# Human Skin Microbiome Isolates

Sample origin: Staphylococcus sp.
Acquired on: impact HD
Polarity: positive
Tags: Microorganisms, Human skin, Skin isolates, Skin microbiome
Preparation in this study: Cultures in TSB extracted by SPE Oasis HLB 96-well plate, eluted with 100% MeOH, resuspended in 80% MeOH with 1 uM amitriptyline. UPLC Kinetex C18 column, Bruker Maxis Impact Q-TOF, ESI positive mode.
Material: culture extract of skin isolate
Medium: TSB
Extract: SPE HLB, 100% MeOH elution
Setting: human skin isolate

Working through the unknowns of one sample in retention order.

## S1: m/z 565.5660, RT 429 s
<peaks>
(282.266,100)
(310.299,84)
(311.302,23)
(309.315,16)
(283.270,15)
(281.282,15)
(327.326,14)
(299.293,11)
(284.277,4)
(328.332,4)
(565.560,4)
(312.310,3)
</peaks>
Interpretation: Ranked ion formulas (unconfirmed): C36H73N2O2+ (60% of fragment height).

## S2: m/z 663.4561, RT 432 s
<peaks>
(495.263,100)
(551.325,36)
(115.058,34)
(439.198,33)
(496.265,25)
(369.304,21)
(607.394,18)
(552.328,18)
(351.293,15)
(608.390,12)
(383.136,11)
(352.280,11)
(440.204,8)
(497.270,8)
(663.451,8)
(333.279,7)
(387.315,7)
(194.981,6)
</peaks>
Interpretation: Composition C42H64O4P+; not identified further. This scan alone may not settle the call.

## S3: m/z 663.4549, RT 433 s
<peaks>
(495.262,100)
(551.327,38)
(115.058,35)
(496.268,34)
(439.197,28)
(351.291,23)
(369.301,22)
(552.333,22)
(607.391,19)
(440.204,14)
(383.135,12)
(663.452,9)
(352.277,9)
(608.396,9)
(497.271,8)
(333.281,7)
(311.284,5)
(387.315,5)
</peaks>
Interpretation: Composition C42H64O4P+; not identified further. This scan alone may not settle the call.

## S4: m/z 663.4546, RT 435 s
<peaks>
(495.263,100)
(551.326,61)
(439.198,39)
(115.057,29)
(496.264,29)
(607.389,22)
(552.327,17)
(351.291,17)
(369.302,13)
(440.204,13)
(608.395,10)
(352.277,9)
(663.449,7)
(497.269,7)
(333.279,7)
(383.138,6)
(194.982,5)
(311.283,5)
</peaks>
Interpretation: Composition C42H64O4P+; not identified further. This scan alone may not settle the call.

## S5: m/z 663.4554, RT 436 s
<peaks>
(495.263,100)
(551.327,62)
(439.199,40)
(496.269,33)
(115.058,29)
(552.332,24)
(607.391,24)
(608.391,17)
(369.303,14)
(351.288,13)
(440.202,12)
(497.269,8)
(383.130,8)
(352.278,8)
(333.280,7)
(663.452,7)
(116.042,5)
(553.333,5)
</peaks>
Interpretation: Composition C42H64O4P+; not identified further. This scan alone may not settle the call.

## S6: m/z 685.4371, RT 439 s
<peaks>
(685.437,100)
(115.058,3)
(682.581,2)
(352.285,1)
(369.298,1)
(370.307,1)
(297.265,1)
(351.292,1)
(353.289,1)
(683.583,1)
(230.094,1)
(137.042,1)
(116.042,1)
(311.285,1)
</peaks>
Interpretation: Composition C42H63NaO4P+; not identified further. This ion alone may not settle the call.

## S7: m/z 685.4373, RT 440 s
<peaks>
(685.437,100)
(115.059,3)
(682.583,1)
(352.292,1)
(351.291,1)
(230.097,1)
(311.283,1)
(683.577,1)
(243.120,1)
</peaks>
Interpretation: Composition C42H63NaO4P+; not identified further. This ion alone may not settle the call.

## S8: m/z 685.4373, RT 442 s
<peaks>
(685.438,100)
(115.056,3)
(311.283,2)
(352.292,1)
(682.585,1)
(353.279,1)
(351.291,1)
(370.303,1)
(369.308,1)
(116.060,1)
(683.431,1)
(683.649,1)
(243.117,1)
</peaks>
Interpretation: Composition C42H63NaO4P+; not identified further. This ion alone may not settle the call.
